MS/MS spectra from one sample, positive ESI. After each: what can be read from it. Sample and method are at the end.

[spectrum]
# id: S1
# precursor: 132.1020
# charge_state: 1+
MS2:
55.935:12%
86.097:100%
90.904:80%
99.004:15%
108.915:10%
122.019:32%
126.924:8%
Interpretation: [M+H]+ of C6H13NO2; a weak lead is Leucine, CC(C)CC(N)C(=O)O or something close to it. Some main peaks are unassigned, so the spectrum may be mixed. Retention time: 0.3 min.

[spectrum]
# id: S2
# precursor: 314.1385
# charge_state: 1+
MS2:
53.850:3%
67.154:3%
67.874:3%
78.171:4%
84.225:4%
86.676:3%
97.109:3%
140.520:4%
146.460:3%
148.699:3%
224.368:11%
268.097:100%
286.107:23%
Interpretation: Coumarin 314, CCOC(=O)c1cc2cc3c4c(c2oc1=O)CCCN4CCC3; C18H19NO4, [M+H]+. No standard was run. Retention time: 2.5 min.
Assigned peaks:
- 268.097 C16H14NO3+ (loss of C2H6O)
- 286.107 C16H16NO4+ (loss of C2H4)
Candidates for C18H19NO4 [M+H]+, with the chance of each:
- Coumarin 314, CCOC(=O)c1cc2cc3c4c(c2oc1=O)CCCN4CCC3, p=0.94
- something else, p=0.06

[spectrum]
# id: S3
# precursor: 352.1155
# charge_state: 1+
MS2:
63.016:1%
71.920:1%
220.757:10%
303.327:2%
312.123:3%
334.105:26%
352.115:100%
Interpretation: Best ion formula, uncertain: C18H19NNaO5+. Retention time: 3.9 min.
Assigned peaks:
- 312.123 C18H18NO4+ (loss of HNaO)
- 334.105 C18H17NNaO4+ (loss of H2O)
- 352.115 C18H19NNaO5+ (precursor)

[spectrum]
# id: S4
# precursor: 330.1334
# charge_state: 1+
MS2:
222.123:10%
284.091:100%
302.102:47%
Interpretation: Likely formula C18H19NO5 ([M+H]+, ion C18H20NO5+). Retention time: 4.0 min.
Assigned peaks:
- 284.091 C16H14NO4+ (loss of C2H6O)
- 302.102 C16H16NO5+ (loss of C2H4)
Candidates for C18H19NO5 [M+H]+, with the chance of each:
- CCOC(=O)c1cn2c(cc1=O)-c1cc(C)c(O)cc1OCC2C, p=0.07
- CCOC(=O)c1cc2cc3c4c(c2oc1=O)CCCN4CC(O)C3 (in silico), p=0.04
- something else, p=0.89

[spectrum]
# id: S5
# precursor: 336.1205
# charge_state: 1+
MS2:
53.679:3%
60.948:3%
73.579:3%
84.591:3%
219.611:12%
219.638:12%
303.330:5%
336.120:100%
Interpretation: The ion is C18H19NNaO4+. This ion alone may not settle the call. Retention time: 5.8 min.

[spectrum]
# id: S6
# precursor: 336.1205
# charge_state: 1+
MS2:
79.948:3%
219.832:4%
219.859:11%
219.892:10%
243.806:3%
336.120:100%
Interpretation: The ion is C18H19NNaO4+. This ion alone may not settle the call. Retention time: 6.4 min.

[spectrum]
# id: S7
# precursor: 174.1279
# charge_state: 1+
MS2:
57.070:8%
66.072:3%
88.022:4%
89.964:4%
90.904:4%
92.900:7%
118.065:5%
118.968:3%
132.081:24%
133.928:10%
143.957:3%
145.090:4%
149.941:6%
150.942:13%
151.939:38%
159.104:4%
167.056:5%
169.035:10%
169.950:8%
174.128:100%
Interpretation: The ion is C12H16N+. Retention time: 8.2 min.

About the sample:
Mass spectrometer: Q Exactive HF
Method: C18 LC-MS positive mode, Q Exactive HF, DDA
Run type: pooled QC
Project: Botrytis-Bacillus - Interaction
